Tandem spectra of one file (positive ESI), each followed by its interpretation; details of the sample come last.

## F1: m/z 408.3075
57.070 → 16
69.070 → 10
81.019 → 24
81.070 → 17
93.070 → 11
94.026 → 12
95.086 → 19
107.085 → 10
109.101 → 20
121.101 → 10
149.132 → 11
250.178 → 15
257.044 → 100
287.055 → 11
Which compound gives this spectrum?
Ion C22H43NNaO4+, likely [M+Na]+ of C22H43NO4; structure open. A better scan would help confirm this. Retention time: 9.2 min.
Annotated peaks: 57.070 C4H9+; 69.070 C5H9+; 81.019 CH5O4+; 81.070 C6H9+; 93.070 C7H9+; 94.026 C3H5NNaO+; 95.086 C7H11+; 107.085 C8H11+; 109.101 C8H13+; 121.101 C9H13+; 149.132 C11H17+; 250.178 C13H25NNaO2+

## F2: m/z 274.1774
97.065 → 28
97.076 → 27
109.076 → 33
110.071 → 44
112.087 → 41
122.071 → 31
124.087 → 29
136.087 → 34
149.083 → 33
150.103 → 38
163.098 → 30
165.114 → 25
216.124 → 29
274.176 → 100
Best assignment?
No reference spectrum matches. Formula candidates: C13H20N7+ (score 0.26, explains 85%). By mass alone: 165.114 C8H13N4+, 163.098 C8H11N4+, 124.087 C6H10N3+, 112.087 C5H10N3+, 110.071 C5H8N3+, 109.076 C6H9N2+, 97.076 C5H9N2+, 97.065 C6H9O+. Retention time: 10.5 min.

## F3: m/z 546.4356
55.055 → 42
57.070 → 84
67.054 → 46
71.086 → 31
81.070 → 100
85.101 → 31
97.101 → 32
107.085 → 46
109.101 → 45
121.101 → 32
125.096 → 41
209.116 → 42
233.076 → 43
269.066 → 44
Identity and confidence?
Ion formula probably C30H60NO7+. Retention time: 8.6 min.
Annotated peaks: 55.055 C4H7+; 57.070 C4H9+; 67.054 C5H7+; 71.086 C5H11+; 81.070 C6H9+; 85.101 C6H13+; 97.101 C7H13+; 107.085 C8H11+; 109.101 C8H13+; 121.101 C9H13+; 209.116 C12H17O3+

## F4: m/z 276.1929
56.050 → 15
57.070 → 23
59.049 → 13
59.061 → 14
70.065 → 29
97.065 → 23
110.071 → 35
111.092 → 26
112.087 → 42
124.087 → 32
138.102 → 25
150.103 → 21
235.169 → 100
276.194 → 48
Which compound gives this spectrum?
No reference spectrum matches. No confident formula. By mass alone: 112.087 C5H10N3+, 111.092 C6H11N2+, 97.065 C6H9O+, 70.065 C4H8N+, 59.061 C2H7N2+, 59.049 C3H7O+, 57.070 C4H9+, 56.050 C3H6N+. Retention time: 9.7 min.

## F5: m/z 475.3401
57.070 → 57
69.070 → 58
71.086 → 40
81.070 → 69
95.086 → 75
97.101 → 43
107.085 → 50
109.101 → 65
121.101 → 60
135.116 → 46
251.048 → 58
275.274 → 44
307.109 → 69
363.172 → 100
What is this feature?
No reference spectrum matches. No confident formula. By mass alone: 135.116 C10H15+, 121.101 C9H13+, 109.101 C8H13+, 107.085 C8H11+, 97.101 C7H13+, 95.086 C7H11+, 81.070 C6H9+, 71.086 C5H11+, 69.070 C5H9+, 57.070 C4H9+. Retention time: 8.5 min.

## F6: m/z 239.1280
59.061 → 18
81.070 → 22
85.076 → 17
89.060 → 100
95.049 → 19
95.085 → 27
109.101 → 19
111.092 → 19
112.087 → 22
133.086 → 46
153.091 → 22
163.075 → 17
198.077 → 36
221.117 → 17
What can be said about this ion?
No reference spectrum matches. No confident formula. Mass differences fit H2O to 221.117. By mass alone: 153.091 C9H13O2+, 133.086 C6H13O3+, 112.087 C5H10N3+, 111.092 C6H11N2+, 109.101 C8H13+, 95.085 C7H11+, 95.049 C6H7O+, 89.060 C4H9O2+, 85.076 C4H9N2+, 81.070 C6H9+, 59.061 C2H7N2+. Retention time: 9.9 min.

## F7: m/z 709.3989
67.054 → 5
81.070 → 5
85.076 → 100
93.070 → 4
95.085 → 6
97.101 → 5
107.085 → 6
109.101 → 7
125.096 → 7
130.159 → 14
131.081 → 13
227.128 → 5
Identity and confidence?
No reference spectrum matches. No confident formula. By mass alone: 131.081 C5H11N2O2+, 130.159 C8H20N+, 109.101 C8H13+, 107.085 C8H11+, 97.101 C7H13+, 95.085 C7H11+, 85.076 C4H9N2+, 81.070 C6H9+, 67.054 C5H7+. Retention time: 8.3 min.

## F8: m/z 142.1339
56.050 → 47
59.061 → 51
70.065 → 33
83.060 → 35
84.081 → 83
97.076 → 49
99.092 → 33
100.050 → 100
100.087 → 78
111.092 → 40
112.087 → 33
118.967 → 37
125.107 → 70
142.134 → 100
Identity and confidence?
Composition C7H16N3+; not identified further. Retention time: 10.3 min.
Annotated peaks: 56.050 C3H6N+ (C4H10N2 lost); 59.061 C2H7N2+ (C5H9N lost); 70.065 C4H8N+ (C3H8N2 lost); 83.060 C4H7N2+ (C3H9N lost); 84.081 C5H10N+ (C2H6N2 lost); 97.076 C5H9N2+ (C2H7N lost); 99.092 C5H11N2+ (C2H5N lost); 100.087 C4H10N3+ (C3H6 lost); 111.092 C6H11N2+ (CH5N lost); 112.087 C5H10N3+ (C2H6 lost); 142.134 C7H16N3+ (precursor)

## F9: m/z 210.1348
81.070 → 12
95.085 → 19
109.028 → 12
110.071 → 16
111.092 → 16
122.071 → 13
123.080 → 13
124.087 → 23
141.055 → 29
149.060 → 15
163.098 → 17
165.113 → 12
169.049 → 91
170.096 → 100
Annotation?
Composition C9H16N5O+; not identified further. This ion alone may not settle the call. Retention time: 9.7 min.

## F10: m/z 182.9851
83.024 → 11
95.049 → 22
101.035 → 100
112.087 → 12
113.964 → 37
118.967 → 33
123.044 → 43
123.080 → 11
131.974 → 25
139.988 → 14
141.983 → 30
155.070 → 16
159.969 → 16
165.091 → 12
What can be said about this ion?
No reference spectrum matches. No confident formula. Retention time: 10.3 min.

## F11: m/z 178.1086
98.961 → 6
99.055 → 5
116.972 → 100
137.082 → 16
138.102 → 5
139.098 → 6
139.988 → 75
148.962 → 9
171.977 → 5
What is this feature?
Composition C8H12N5+; not identified further. A better scan would help confirm this. Some main peaks are unassigned, so the spectrum may be mixed. Retention time: 9.2 min.

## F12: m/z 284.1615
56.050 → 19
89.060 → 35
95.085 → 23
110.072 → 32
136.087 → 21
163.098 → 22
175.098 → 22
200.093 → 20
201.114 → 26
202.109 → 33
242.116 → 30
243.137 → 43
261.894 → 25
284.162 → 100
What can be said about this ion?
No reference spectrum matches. No confident formula. Mass differences fit C3H6 to 242.116. By mass alone: 163.098 C8H11N4+, 136.087 C7H10N3+, 95.085 C7H11+, 89.060 C4H9O2+, 56.050 C3H6N+. Retention time: 11.1 min.

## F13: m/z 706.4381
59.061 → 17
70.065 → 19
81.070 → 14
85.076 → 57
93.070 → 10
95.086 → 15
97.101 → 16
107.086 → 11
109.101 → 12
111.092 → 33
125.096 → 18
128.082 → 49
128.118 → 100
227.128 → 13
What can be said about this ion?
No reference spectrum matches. Formula candidates: C36H60N5O9+ (score 0.30, explains 100%). By mass alone: 128.118 C6H14N3+, 128.082 C5H10N3O+, 111.092 C6H11N2+, 109.101 C8H13+, 107.086 C8H11+, 97.101 C7H13+, 95.086 C7H11+, 93.070 C7H9+, 85.076 C4H9N2+, 81.070 C6H9+, 70.065 C4H8N+, 59.061 C2H7N2+. Retention time: 8.3 min.

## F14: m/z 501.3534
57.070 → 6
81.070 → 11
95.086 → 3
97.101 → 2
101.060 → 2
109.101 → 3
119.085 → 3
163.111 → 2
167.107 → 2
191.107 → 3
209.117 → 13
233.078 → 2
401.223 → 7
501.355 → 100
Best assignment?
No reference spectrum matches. No confident formula. By mass alone: 167.107 C10H15O2+, 163.111 C11H15O+, 119.085 C9H11+, 109.101 C8H13+, 101.060 C5H9O2+, 97.101 C7H13+, 95.086 C7H11+, 81.070 C6H9+, 57.070 C4H9+. Retention time: 8.8 min.

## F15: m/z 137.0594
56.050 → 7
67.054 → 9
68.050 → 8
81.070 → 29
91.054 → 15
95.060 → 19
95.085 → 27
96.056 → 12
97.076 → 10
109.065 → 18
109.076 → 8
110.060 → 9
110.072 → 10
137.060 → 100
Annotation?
Ion C8H9O2+, likely [M+H]+ of C8H8O2; structure open. Retention time: 8.5 min.

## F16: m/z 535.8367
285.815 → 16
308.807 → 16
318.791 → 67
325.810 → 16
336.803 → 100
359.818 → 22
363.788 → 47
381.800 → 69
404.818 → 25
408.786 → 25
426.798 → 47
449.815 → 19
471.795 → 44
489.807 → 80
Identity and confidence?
Reads as inorganic or metal-containing ion. Retention time: 10.8 min.

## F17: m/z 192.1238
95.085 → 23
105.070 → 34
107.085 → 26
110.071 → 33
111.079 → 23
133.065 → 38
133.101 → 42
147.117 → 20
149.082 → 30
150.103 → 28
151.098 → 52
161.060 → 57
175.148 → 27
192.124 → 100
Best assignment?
Ion formula probably C9H14N5+. Retention time: 8.9 min.
Annotated peaks: 110.071 C5H8N3+ (C4H6N2 lost); 149.082 C7H9N4+ (C2H5N lost); 150.103 C8H12N3+ (CH2N2 lost); 151.098 C7H11N4+ (C2H3N lost); 192.124 C9H14N5+ (precursor)

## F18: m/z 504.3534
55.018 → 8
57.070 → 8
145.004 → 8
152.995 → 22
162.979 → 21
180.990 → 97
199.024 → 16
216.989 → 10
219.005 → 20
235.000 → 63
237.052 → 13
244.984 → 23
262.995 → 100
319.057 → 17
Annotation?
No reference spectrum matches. No confident formula. By mass alone: 57.070 C4H9+, 55.018 C3H3O+. Retention time: 8.3 min.

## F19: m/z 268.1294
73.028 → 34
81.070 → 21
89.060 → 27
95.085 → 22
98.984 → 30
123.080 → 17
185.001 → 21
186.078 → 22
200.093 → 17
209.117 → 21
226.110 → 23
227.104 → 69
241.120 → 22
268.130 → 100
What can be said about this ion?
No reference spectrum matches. No confident formula. Mass differences fit HCN to 241.120. By mass alone: 123.080 C8H11O+, 95.085 C7H11+, 89.060 C4H9O2+, 81.070 C6H9+, 73.028 C3H5O2+. Retention time: 10.4 min.

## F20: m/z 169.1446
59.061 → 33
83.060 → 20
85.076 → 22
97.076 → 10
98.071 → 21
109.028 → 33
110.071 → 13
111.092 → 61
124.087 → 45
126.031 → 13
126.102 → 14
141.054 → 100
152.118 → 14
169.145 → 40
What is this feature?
Ion C8H17N4+, likely [M+H]+ of C8H16N4; structure open. Retention time: 10.3 min.
Possible structures for C8H16N4 [M+H]+ (probability): 0.10 1,3,6,8-tetraazatricyclo[6.2.1.1(3,6)]dodecane, C1CN2CN1CN1CCN(C1)C2; 0.07 CN1CCN2N=C(N)CC2(C)C1; 0.06 1,3,6,8-tetraazatricyclo[4,4,1,1(3,8)]dodecane, C1CN2CN3CCN(CN1C3)C2; 0.04 5-(2,2-dimethylpropylidene)-1,4-dimethyltetrazole, CN1N=NN(C)C1=CC(C)(C)C; 0.73 none of these
Annotated peaks: 59.061 C2H7N2+; 83.060 C4H7N2+ (C4H10N2 lost); 85.076 C4H9N2+ (C4H8N2 lost); 97.076 C5H9N2+ (C3H8N2 lost); 98.071 C4H8N3+ (C4H9N lost); 110.071 C5H8N3+ (C3H9N lost); 111.092 C6H11N2+ (C2H6N2 lost); 124.087 C6H10N3+ (C2H7N lost); 126.102 C6H12N3+ (C2H5N lost); 152.118 C8H14N3+ (NH3 lost); 169.145 C8H17N4+ (precursor)

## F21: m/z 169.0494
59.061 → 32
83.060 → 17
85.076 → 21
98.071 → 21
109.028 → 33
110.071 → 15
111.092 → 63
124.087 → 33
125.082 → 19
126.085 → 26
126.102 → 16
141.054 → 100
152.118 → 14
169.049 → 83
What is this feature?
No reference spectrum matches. No confident formula. Mass differences fit CO to 141.054, C2H4O2 to 109.028. By mass alone: 141.054 C7H9O3+, 109.028 C6H5O2+, 59.061 C2H7N2+. Retention time: 10.3 min.

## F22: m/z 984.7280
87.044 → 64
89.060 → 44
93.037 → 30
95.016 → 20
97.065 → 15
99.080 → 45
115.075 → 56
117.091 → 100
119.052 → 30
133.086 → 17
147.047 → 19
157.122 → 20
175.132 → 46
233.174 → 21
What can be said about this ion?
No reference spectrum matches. No confident formula. By mass alone: 157.122 C9H17O2+, 133.086 C6H13O3+, 117.091 C6H13O2+, 115.075 C6H11O2+, 99.080 C6H11O+, 97.065 C6H9O+, 89.060 C4H9O2+, 87.044 C4H7O2+. Retention time: 11.4 min.

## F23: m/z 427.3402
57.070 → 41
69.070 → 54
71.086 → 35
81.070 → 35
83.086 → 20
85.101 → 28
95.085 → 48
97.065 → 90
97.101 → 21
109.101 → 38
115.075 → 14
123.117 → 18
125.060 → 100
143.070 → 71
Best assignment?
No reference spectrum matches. Formula candidates: C25H47O5+ (score 0.52, explains 100%). If right, neutral C25H46O5, [M+H]+. Under C25H47O5+: main product ions: 143.070 C7H11O3+, 125.060 C7H9O2+, 123.117 C9H15+, 115.075 C6H11O2+, 109.101 C8H13+, 97.101 C7H13+, 97.065 C6H9O+, 95.085 C7H11+, 85.101 C6H13+, 83.086 C6H11+, 81.070 C6H9+, 71.086 C5H11+, 69.070 C5H9+, 57.070 C4H9+. Retention time: 9.1 min.

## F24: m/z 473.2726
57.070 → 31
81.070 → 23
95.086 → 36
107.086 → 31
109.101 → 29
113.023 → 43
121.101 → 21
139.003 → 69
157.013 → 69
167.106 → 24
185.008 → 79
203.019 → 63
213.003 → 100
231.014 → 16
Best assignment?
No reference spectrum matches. No confident formula. By mass alone: 157.013 C6H5O5+, 121.101 C9H13+, 113.023 C5H5O3+, 109.101 C8H13+, 107.086 C8H11+, 95.086 C7H11+, 81.070 C6H9+, 57.070 C4H9+. Retention time: 8.1 min.

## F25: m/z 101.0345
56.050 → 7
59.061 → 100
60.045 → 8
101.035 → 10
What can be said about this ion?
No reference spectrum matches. No confident formula. Retention time: 9.4 min.

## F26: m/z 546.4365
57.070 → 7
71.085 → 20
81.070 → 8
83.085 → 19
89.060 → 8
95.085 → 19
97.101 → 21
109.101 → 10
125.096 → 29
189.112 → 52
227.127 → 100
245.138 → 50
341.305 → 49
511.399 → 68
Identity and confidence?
Ion C30H60NO7+, likely [M+NH4]+ of C30H56O7; structure open. Likely class: Glycerolipids. Retention time: 9.2 min.
Annotated peaks: 57.070 C4H9+; 71.085 C5H11+; 81.070 C6H9+; 83.085 C6H11+; 95.085 C7H11+; 97.101 C7H13+; 109.101 C8H13+; 189.112 C9H17O4+; 227.127 C12H19O4+; 245.138 C12H21O5+; 341.305 C21H41O3+; 511.399 C30H55O6+ (H2O + NH3 lost)

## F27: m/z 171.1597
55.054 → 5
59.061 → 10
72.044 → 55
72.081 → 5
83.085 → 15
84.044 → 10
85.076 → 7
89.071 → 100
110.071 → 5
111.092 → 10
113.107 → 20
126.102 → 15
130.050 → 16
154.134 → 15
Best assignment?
Ion formula probably C8H19N4+. The call may need more than this one scan. Retention time: 9.6 min.

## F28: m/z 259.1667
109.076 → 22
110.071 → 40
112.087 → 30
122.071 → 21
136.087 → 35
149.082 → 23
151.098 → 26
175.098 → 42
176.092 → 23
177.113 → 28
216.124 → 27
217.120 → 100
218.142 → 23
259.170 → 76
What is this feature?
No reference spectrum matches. Formula candidates: C13H19N6+ (score 0.19, explains 95%). Mass differences fit C3H6 to 217.120. By mass alone: 151.098 C7H11N4+, 149.082 C7H9N4+, 136.087 C7H10N3+, 122.071 C6H8N3+, 112.087 C5H10N3+, 110.071 C5H8N3+, 109.076 C6H9N2+. Retention time: 12.0 min.

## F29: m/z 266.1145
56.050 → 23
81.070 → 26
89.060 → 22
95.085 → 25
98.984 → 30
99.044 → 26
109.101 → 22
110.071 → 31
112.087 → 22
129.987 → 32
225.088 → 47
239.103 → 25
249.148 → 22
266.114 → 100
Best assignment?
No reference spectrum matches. No confident formula. Mass differences fit HCN to 239.103. By mass alone: 112.087 C5H10N3+, 110.071 C5H8N3+, 109.101 C8H13+, 99.044 C5H7O2+, 95.085 C7H11+, 89.060 C4H9O2+, 81.070 C6H9+, 56.050 C3H6N+. Retention time: 11.3 min.

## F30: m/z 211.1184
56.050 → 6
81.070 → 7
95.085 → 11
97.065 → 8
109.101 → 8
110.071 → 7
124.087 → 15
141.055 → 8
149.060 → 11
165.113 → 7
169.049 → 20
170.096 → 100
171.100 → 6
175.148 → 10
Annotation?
Ion formula probably C9H15N4O2+. A better scan would help confirm this. Some main peaks are unassigned, so the spectrum may be mixed. Retention time: 9.6 min.

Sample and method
Source given for the study: built environment
Acquired on: Q Exactive
Extract: 50% ethanol
Method: C18 positive ESI Q Exactive Plus
Project: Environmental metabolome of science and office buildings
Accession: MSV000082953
